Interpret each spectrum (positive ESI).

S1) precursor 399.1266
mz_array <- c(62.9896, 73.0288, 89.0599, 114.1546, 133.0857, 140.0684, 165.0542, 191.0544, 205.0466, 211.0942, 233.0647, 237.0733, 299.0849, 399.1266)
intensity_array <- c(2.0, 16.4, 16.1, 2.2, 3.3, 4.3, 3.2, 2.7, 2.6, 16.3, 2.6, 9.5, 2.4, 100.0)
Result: C16H24NaO10+; most likely C16H24O10 as [M+Na]+. No structure assigned. tR 26 s.
Candidates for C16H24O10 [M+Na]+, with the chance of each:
- 6-O-methylcatalpol, COC1C2C=COC(OC3OC(CO)C(O)C(O)C3O)C2C2(CO)OC12: 10%
- COC(=O)C1=COC(OC2OC(CO)C(O)C(O)C2O)C2C(O)CCC12: 9%
- loganic acid, CC1C(O)CC2C(C(=O)O)=COC(OC3OC(CO)C(O)C(O)C3O)C21: 8%
- COC(=O)C1=COC(OC2OC(CO)C(O)C(O)C2O)C2CCC(O)C12 (in silico): 5%
- other: 68%

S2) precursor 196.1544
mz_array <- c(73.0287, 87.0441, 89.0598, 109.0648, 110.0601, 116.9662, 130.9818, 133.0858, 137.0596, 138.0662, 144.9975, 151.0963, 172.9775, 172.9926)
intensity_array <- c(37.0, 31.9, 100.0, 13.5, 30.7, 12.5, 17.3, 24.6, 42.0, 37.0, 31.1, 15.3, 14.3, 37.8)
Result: Tentative composition C8H22NO4+. tR 26 s.

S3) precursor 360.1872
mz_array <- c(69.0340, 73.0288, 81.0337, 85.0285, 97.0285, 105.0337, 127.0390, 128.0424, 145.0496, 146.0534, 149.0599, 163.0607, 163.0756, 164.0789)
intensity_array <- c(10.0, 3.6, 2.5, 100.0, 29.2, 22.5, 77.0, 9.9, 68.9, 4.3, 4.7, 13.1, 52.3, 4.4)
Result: C13H30NO10+; most likely C13H26O10 as [M+NH4]+. No structure assigned. This scan alone may not settle the call. tR 25 s.

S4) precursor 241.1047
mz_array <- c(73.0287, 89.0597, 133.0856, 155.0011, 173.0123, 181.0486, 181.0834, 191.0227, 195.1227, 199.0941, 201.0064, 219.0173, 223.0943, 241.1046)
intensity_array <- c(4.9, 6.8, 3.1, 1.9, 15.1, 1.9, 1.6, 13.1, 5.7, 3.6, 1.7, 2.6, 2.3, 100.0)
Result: Tentative composition C10H18NaO5+. This ion alone may not settle the call. tR 27 s.

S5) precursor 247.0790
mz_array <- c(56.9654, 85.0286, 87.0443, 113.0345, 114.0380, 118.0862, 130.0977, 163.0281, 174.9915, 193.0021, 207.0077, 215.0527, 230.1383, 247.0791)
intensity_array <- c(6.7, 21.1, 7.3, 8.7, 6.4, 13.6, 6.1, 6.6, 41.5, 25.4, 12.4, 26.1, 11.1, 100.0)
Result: C8H16NaO7+; most likely C8H16O7 as [M+Na]+. No structure assigned. tR 23 s.

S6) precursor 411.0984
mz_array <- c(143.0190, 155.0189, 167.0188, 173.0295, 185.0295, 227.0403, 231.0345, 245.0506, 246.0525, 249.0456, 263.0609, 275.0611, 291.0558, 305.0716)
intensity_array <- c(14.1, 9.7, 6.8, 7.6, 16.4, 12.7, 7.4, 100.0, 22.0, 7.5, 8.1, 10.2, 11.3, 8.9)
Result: Ranked ion formulas (unconfirmed): C12H19N4O12+ 0.15. tR 17 s.

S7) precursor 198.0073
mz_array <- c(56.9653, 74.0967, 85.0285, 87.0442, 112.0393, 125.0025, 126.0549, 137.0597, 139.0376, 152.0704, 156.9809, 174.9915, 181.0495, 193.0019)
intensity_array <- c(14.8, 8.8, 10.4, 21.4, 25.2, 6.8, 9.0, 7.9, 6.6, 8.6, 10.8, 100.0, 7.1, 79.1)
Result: Likely metal adduct ion. tR 24 s.

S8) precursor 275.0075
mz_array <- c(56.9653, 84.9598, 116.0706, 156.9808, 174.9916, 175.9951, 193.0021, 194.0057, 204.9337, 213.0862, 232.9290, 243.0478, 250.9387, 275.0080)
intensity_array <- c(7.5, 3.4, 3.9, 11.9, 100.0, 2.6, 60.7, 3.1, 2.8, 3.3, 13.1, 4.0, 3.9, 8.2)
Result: Likely metal adduct ion. tR 25 s.

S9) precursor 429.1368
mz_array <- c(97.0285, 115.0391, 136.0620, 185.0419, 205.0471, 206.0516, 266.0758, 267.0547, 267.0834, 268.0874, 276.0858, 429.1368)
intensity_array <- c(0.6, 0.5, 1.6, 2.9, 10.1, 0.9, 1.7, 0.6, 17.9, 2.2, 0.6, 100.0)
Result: Tentatively COc1cc(C(O)C(O)CO)cc(OC)c1OC1OC(CO)C(O)C(O)C1O or a related isomer (C17H26O11, [M+Na]+). Class: Organooxygen compounds. tR 22 s.
Candidates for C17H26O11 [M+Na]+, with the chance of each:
- COc1cc(C(O)C(O)CO)cc(OC)c1OC1OC(CO)C(O)C(O)C1O: 69%
- other: 31%

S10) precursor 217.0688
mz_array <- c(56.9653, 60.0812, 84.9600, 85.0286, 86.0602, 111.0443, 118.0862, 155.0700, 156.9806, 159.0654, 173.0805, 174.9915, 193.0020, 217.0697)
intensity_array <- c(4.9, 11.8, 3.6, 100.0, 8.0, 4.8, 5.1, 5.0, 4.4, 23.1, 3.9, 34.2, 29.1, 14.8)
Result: C7H14NaO6+; most likely C7H14O6 as [M+Na]+. No structure assigned. tR 25 s.
Candidates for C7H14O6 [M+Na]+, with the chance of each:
- Methyl beta-galactoside, COC1OC(CO)C(O)C(O)C1O: 8%
- Quebrachitol, COC1C(O)C(O)C(O)C(O)C1O: 5%
- 3-O-Methyl-Beta-Glucopyranose, COC1C(O)C(O)OC(CO)C1O: 4%
- Methyl alpha-glucofuranoside, COC1OC(C(O)CO)C(O)C1O: 3%
- other: 80%

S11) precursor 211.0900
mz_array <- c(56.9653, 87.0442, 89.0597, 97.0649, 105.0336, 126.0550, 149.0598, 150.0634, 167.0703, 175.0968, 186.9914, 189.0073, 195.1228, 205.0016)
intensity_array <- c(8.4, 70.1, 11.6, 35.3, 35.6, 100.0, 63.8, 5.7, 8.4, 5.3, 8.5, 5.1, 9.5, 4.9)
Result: Low-mass fragments fit 97.0649 C6H9O+. tR 27 s.

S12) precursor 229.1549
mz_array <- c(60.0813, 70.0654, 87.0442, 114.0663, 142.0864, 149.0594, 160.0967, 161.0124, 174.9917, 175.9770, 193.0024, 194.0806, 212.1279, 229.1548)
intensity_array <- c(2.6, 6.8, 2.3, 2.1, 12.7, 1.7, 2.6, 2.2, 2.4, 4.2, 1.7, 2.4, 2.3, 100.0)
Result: C11H21N2O3+; most likely C11H20N2O3 as [M+H]+. No structure assigned. tR 22 s.

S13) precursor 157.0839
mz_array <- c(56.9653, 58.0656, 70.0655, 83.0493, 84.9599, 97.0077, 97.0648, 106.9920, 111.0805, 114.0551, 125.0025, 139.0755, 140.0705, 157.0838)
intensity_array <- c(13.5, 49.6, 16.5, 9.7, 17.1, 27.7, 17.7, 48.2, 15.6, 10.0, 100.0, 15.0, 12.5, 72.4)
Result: Low-mass fragments fit 114.0551 C5H8NO2+, 83.0493 C5H7O+. tR 24 s.

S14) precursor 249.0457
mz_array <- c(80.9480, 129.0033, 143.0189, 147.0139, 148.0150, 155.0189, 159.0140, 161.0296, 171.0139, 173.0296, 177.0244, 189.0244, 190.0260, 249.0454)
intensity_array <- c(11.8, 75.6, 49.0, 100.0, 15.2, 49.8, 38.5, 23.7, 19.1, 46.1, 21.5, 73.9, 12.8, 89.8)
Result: Mass differences fit C2H4O2 to 189.0244. tR 16 s.

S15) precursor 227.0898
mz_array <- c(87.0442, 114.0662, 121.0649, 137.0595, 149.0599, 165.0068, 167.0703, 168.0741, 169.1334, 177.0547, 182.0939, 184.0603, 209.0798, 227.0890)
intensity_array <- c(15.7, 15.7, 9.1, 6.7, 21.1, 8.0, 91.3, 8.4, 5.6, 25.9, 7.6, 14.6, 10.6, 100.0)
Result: Mass differences fit H2O to 209.0798. Low-mass fragments fit 121.0649 C8H9O+, 114.0662 C4H8N3O+, 87.0442 C4H7O2+. tR 24 s.

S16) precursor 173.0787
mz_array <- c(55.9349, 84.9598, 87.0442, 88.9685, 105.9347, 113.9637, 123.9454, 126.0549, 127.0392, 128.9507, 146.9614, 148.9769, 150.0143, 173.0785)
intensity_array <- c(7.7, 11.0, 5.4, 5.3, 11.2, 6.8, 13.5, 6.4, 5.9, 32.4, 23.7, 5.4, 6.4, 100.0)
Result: Tentative composition C6H14NaO4+. This scan alone may not settle the call. tR 24 s.

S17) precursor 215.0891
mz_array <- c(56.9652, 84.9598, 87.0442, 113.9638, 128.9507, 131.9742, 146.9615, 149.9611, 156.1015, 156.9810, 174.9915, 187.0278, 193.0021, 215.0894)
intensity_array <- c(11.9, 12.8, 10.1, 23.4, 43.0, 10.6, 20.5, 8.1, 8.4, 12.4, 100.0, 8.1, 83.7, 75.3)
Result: Tentative composition C8H16NaO5+. This ion alone may not settle the call. Some main peaks are unassigned, so the spectrum may be mixed. tR 25 s.

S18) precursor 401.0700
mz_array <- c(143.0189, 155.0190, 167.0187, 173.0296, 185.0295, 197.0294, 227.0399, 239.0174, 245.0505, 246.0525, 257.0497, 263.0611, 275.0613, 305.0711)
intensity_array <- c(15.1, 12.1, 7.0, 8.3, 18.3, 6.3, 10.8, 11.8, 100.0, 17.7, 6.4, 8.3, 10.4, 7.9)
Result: Ranked ion formulas (unconfirmed): C10H18N4O11P+ 0.34. Mass differences fit C6H10O5 to 239.0174. tR 19 s.

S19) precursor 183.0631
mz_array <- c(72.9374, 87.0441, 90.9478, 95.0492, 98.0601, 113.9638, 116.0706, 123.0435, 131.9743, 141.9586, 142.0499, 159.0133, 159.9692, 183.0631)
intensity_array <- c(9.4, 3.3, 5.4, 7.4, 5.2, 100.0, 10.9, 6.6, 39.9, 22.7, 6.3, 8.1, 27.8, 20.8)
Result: The ion is C7H12NaO4+. This ion alone may not settle the call. Some main peaks are unassigned, so the spectrum may be mixed. tR 26 s.

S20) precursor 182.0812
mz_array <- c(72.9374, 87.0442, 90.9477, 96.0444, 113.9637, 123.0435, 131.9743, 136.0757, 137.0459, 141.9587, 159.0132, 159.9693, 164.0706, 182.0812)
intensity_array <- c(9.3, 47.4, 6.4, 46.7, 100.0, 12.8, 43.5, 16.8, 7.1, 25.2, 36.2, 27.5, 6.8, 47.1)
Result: Tentative composition C9H12NO3+. Some main peaks are unassigned, so the spectrum may be mixed. tR 22 s.

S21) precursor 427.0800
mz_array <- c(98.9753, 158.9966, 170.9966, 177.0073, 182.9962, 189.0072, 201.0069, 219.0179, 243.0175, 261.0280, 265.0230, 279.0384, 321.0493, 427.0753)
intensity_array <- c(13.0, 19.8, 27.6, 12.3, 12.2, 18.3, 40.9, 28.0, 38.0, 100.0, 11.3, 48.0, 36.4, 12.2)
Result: Ranked ion formulas (unconfirmed): C17H19N2O9S+ 0.52. The first would be C17H18N2O9S as [M+H]+. tR 19 s.

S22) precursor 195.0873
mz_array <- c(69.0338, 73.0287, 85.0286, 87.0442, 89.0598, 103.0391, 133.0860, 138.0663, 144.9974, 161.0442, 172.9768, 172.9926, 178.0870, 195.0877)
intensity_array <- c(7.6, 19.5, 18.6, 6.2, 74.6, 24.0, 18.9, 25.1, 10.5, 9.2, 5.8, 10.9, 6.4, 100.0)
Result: Tentative composition C7H15O6+. This scan alone may not settle the call. tR 22 s.
Candidates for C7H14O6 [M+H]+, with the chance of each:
- Methyl beta-galactoside, COC1OC(CO)C(O)C(O)C1O: 25%
- 3,5-bis(hydroxymethyl)-2-methoxyoxolane-3,4-diol, COC1OC(CO)C(O)C1(O)CO: 4%
- methyl alpha-fructofuranoside, COC1(CO)OC(CO)C(O)C1O: 4%
- other: 67%

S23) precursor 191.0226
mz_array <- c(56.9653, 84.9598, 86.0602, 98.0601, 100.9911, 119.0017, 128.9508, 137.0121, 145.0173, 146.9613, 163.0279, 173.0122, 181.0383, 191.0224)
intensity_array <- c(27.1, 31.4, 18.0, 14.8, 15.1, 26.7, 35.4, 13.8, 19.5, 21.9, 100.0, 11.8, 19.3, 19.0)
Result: Reads as calcium adduct ion (CaC5H11O5+). tR 23 s.

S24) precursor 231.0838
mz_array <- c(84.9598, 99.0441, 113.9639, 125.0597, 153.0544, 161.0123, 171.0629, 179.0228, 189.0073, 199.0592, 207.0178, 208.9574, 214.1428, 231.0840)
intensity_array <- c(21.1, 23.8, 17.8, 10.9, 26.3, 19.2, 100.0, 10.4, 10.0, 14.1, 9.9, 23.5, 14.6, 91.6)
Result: Tentative composition C8H16NaO6+. tR 26 s.

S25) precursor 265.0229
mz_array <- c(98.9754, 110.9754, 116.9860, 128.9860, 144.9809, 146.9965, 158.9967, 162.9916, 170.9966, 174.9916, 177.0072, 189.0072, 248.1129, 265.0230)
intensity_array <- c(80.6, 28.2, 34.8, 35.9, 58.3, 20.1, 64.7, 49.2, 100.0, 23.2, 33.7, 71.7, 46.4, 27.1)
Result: Reads as calcium adduct ion (CaC7H13O8+). tR 19 s.

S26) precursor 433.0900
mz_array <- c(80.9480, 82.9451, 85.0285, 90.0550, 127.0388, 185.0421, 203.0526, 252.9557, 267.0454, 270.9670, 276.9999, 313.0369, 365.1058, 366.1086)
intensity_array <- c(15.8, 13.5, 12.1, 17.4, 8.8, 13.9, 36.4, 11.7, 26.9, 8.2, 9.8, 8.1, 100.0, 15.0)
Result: Low-mass fragments fit 90.0550 C3H8NO2+, 85.0285 C4H5O2+. tR 18 s.

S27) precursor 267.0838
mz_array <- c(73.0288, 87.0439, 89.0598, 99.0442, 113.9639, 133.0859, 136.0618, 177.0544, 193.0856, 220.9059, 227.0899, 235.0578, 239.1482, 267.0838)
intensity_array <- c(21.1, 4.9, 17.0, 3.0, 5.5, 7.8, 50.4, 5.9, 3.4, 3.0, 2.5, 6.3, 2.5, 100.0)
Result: Tentative composition C11H16NaO6+. tR 27 s.

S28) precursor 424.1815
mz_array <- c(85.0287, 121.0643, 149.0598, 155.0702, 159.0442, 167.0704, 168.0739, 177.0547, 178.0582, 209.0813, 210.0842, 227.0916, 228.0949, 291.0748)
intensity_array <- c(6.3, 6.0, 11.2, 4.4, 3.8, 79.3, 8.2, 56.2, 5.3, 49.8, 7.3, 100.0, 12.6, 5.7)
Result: Tentatively COc1cc(C(O)C(CO)OC2OC(CO)C(O)C(O)C2O)cc(OC)c1O or a related isomer (C17H26O11, [M+NH4]+). tR 23 s.
Candidates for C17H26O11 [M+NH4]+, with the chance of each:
- COc1cc(C(O)C(O)CO)cc(OC)c1OC1OC(CO)C(O)C(O)C1O: 15%
- COc1cc(C(O)C(CO)OC2OC(CO)C(O)C(O)C2O)cc(OC)c1O: 13%
- COc1cc(C(OC2OC(CO)C(O)C(O)C2O)C(O)CO)cc(OC)c1O: 12%
- COc1cc(C(O)C(O)COC2OC(CO)C(O)C(O)C2O)cc(OC)c1O: 3%
- other: 57%

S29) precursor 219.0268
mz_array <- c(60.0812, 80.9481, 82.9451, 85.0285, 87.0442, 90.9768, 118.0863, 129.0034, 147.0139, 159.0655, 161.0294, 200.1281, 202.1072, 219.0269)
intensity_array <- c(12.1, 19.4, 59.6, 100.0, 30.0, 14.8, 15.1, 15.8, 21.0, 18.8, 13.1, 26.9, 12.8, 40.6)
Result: Tentative composition C6H12KO6+. This scan alone may not settle the call. tR 17 s.

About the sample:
Species: Homo sapiens
MS platform: Q Exactive
Time: day 9
Method: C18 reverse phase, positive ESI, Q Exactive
Material: oral cavity swab
Extract: ethanol-water (9:1)
Repository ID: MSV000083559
